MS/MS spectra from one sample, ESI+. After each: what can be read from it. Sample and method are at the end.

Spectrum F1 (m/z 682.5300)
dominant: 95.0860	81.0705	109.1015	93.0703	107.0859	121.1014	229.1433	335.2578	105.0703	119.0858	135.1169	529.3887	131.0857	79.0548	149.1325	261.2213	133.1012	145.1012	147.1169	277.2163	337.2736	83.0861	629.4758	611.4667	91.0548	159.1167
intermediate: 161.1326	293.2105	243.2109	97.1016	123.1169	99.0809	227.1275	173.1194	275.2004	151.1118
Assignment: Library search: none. No formula scored well. By mass alone: 161.1326 C12H17+, 159.1167 C12H15+, 149.1325 C11H17+, 147.1169 C11H15+, 145.1012 C11H13+, 135.1169 C10H15+, 133.1012 C10H13+, 131.0857 C10H11+, 119.0858 C9H11+, 109.1015 C8H13+, 107.0859 C8H11+, 105.0703 C8H9+, 99.0809 C6H11O+, 97.1016 C7H13+, 95.0860 C7H11+, 93.0703 C7H9+, 91.0548 C7H7+, 83.0861 C6H11+, 81.0705 C6H9+, 79.0548 C6H7+. Eluted at 5.8 min.

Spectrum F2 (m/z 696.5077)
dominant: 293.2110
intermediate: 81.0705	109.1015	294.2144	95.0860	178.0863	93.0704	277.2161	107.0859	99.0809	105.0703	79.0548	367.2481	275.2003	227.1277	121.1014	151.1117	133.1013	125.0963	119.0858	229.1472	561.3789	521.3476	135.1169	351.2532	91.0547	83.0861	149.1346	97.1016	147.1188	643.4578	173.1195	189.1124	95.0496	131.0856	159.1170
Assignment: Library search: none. No formula scored well. By mass alone: 159.1170 C12H15+, 135.1169 C10H15+, 133.1013 C10H13+, 131.0856 C10H11+, 125.0963 C8H13O+, 119.0858 C9H11+, 109.1015 C8H13+, 107.0859 C8H11+, 105.0703 C8H9+, 99.0809 C6H11O+, 97.1016 C7H13+, 95.0860 C7H11+, 95.0496 C6H7O+, 93.0704 C7H9+, 91.0547 C7H7+, 83.0861 C6H11+, 81.0705 C6H9+, 79.0548 C6H7+. Eluted at 5.7 min.

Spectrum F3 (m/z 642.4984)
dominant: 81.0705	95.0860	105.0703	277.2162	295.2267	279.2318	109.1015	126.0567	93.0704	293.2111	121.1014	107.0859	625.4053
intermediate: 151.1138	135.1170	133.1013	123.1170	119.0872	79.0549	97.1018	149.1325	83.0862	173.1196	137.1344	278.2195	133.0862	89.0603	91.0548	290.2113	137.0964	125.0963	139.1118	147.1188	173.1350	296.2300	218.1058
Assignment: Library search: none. No formula scored well. By mass alone: 149.1325 C11H17+, 139.1118 C9H15O+, 137.0964 C9H13O+, 135.1170 C10H15+, 133.1013 C10H13+, 133.0862 C6H13O3+, 125.0963 C8H13O+, 109.1015 C8H13+, 107.0859 C8H11+, 105.0703 C8H9+, 97.1018 C7H13+, 95.0860 C7H11+, 93.0704 C7H9+, 91.0548 C7H7+, 89.0603 C4H9O2+, 83.0862 C6H11+, 81.0705 C6H9+, 79.0549 C6H7+. Eluted at 5.7 min.

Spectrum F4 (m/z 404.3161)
dominant: 120.0809 [C8H10N+]	166.0862 [C9H12NO2+]
intermediate: 121.0843	167.0896	130.0652 [C9H8N+]
minor: 251.0023	182.0964
Assignment: Likely Phe-C16:0, CCCCCCCCCCCCCCCC(=O)NC(Cc1ccccc1)C(=O)O or a close isomer (C25H41NO3, [M+H]+). Likely class: Carboxylic acids and derivatives. Confidence 0.88. Eluted at 5.8 min.
Possible structures for C25H41NO3 [M+H]+ (probability): 88% Phe-C16:0, CCCCCCCCCCCCCCCC(=O)NC(Cc1ccccc1)C(=O)O; 12% not listed

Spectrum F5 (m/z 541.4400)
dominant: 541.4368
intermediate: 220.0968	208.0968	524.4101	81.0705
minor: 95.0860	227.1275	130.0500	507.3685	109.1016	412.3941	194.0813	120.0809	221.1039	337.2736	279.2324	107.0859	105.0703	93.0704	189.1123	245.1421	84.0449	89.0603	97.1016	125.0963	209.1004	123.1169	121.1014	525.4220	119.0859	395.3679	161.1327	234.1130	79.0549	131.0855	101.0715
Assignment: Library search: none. No formula scored well. By mass alone: 161.1327 C12H17+, 131.0855 C10H11+, 130.0500 C5H8NO3+, 125.0963 C8H13O+, 120.0809 C8H10N+, 119.0859 C9H11+, 109.1016 C8H13+, 107.0859 C8H11+, 105.0703 C8H9+, 101.0715 C4H9N2O+, 97.1016 C7H13+, 95.0860 C7H11+, 93.0704 C7H9+, 89.0603 C4H9O2+, 84.0449 C4H6NO+, 81.0705 C6H9+, 79.0549 C6H7+. Eluted at 5.8 min.

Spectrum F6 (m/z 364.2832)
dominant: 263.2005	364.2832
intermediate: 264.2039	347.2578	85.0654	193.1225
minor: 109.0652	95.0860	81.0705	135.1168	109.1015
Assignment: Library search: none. Ranked ion formulas (unconfirmed): C22H38NO3+ (score 0.66, explains 89%). If C22H38NO3+: assigned ions: 347.2578 C22H35O3+, 263.2005 C17H27O2+, 193.1225 C12H17O2+, 109.0652 C7H9O+, 95.0860 C7H11+, 85.0654 C5H9O+. Eluted at 5.6 min.

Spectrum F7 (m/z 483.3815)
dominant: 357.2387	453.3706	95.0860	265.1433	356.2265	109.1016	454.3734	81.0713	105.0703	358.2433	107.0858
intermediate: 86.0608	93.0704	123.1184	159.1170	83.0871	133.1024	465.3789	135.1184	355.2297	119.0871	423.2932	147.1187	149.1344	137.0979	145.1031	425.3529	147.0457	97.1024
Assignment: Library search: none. No formula scored well. Mass differences fit CH2O to 453.3706. By mass alone: 159.1170 C12H15+, 109.1016 C8H13+, 107.0858 C8H11+, 105.0703 C8H9+, 95.0860 C7H11+, 93.0704 C7H9+, 86.0608 C4H8NO+. Eluted at 5.7 min.

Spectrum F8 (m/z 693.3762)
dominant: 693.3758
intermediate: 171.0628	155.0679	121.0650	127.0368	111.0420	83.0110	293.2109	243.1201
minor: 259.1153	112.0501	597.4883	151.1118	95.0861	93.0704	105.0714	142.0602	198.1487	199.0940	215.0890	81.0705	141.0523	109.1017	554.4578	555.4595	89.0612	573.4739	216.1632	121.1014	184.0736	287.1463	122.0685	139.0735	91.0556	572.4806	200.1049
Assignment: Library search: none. Ranked ion formulas (unconfirmed): C42H54NaO7+ (score 0.09, explains 89%). By mass alone: 151.1118 C10H15O+, 121.0650 C8H9O+, 109.1017 C8H13+, 95.0861 C7H11+, 93.0704 C7H9+, 81.0705 C6H9+. Eluted at 5.6 min.

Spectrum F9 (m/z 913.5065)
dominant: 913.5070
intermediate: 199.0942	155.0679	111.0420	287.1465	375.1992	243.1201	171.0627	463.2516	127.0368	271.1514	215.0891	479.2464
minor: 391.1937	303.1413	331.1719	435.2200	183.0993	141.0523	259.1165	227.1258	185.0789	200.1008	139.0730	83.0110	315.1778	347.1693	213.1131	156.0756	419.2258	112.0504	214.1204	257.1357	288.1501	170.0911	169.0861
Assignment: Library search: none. No formula scored well. By mass alone: 112.0504 C4H6N3O+. Eluted at 5.5 min.

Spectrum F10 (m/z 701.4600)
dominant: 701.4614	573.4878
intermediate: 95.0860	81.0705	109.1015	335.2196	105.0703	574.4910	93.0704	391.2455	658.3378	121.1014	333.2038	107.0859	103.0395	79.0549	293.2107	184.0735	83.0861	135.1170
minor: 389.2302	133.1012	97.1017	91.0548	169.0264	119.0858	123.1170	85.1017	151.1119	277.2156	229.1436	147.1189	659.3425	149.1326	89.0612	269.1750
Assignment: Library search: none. Ranked ion formulas (unconfirmed): C39H66NaO9+ (score 0.24, explains 90%). By mass alone: 151.1119 C10H15O+, 149.1326 C11H17+, 135.1170 C10H15+, 133.1012 C10H13+, 119.0858 C9H11+, 109.1015 C8H13+, 107.0859 C8H11+, 105.0703 C8H9+, 103.0395 C4H7O3+, 97.1017 C7H13+, 95.0860 C7H11+, 93.0704 C7H9+, 91.0548 C7H7+, 85.1017 C6H13+, 83.0861 C6H11+, 81.0705 C6H9+, 79.0549 C6H7+. Eluted at 5.7 min.

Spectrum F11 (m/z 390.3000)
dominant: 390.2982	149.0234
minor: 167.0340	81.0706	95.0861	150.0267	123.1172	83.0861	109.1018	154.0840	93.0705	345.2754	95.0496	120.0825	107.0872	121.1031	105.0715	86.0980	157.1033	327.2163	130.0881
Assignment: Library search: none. Ranked ion formulas (unconfirmed): C24H40NO3+ (score 0.84, explains 52%). If right, neutral C24H39NO3, [M+H]+. If C24H40NO3+: assigned ions: 149.0234 C8H5O3+, 109.1018 C8H13+, 95.0861 C7H11+, 95.0496 C6H7O+, 93.0705 C7H9+, 83.0861 C6H11+, 81.0706 C6H9+. Eluted at 5.7 min.

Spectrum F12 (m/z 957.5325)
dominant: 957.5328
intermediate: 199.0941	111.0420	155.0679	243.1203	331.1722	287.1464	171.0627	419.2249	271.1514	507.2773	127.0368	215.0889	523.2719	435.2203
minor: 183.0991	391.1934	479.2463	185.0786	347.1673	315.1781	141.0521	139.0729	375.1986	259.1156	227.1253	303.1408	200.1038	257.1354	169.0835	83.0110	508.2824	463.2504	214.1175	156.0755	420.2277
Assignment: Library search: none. No formula scored well. Eluted at 5.5 min.

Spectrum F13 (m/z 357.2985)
dominant: 118.0864	121.1013	95.0860 [C7H11+]	135.1168 [C10H15+]	265.2523 [C18H33O+ (loss of C3H8O3)]	339.2891 [C21H39O3+ (loss of H2O)]	81.0704 [C6H9+]	247.2418 [C18H31+ (loss of C3H10O4)]	83.0861 [C6H11+]	109.1015 [C8H13+]	97.1016 [C7H13+]	149.1324 [C11H17+]	107.0858 [C8H11+]	93.0703 [C7H9+]
intermediate: 111.1171 [C8H15+]	123.1170	340.2922	79.0548 [C6H7+]	97.0652 [C6H9O+]	266.2558	163.1480 [C12H19+ (loss of C9H22O4)]	248.2452	85.1017 [C6H13+]	165.1640 [C12H21+ (loss of C9H20O4)]	111.0807 [C7H11O+]	151.1481 [C11H19+]	136.1201	122.1047	119.0903	137.1325 [C10H17+]	177.1637 [C13H21+ (loss of C8H20O4)]	125.0962 [C8H13O+]	96.0893	139.1117 [C9H15O+]	191.1791 [C14H23+ (loss of C7H18O4)]	110.1047
Assignment: Ion formula C21H41O4+; adduct and structure open. Confidence 1.00. Eluted at 5.7 min.

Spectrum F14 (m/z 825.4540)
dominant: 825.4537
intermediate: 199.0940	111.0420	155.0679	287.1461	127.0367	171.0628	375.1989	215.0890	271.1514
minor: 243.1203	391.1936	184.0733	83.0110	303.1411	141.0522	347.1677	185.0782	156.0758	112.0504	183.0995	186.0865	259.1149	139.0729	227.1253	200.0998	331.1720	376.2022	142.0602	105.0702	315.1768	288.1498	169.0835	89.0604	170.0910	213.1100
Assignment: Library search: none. No formula scored well. By mass alone: 112.0504 C4H6N3O+, 105.0702 C8H9+, 89.0604 C4H9O2+. Eluted at 5.5 min.

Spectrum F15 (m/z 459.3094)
dominant: 315.2318 [C21H31O2+ (loss of C7H12O3)]	149.1325 [C11H17+]
intermediate: 316.2350	191.1066 [C12H15O2+]	83.0861 [C6H11+]	107.0859 [C8H11+]	95.0860 [C7H11+]	219.2107 [C16H27+]	93.0704 [C7H9+]	245.1535 [C16H21O2+]	125.1326 [C9H17+]	81.0705 [C6H9+]	121.1014	333.2422 [C21H33O3+ (loss of C7H10O2)]	163.1481 [C12H19+]	147.1168 [C11H15+]	135.1169 [C10H15+]	109.1015 [C8H13+]	145.1011 [C11H13+]	150.1359	173.0961 [C12H13O+]	231.1379 [C15H19O2+]	127.0755 [C7H11O2+]	123.1170	199.1482 [C15H19+]
minor: 227.1431 [C16H19O+]	131.0856 [C10H11+]	119.0857 [C9H11+]	109.0651 [C7H9O+]	185.1325 [C14H17+]	133.1012	192.1100	97.1016	105.0702	165.0910
Assignment: Tentatively Chaxine B, CC(C)C(C)C=CC(C)C1CCC2C(=CC(=O)OC3(C)CCC(O)CC3=O)C(=O)CCC21C or a related isomer (C28H42O5, [M+H]+). Likely class: Prenol lipids. Confidence 0.50. Eluted at 5.7 min.
Possible structures for C28H42O5 [M+H]+ (probability): 41% Chaxine B, CC(C)C(C)C=CC(C)C1CCC2C(=CC(=O)OC3(C)CCC(O)CC3=O)C(=O)CCC21C; 16% CC(C)C(C)C=CC(C)C1CCC2C(=CC(=O)OC3CCC(C)(O)C(=O)C3)C(=O)CCC21C; 43% not listed

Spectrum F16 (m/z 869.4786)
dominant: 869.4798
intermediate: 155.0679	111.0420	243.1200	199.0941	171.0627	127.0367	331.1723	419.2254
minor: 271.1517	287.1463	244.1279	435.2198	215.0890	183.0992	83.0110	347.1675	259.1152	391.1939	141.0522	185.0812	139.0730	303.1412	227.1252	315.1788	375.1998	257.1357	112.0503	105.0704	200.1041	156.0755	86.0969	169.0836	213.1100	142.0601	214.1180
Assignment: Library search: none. No formula scored well. By mass alone: 112.0503 C4H6N3O+, 105.0704 C8H9+, 86.0969 C5H12N+. Eluted at 5.6 min.

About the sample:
Organism or sample type: Zea mays
Instrument: Q-Exactive
Method: Q-Exactive LC-MS/MS
Health: healthy
Study: 3D-Maize I
MassIVE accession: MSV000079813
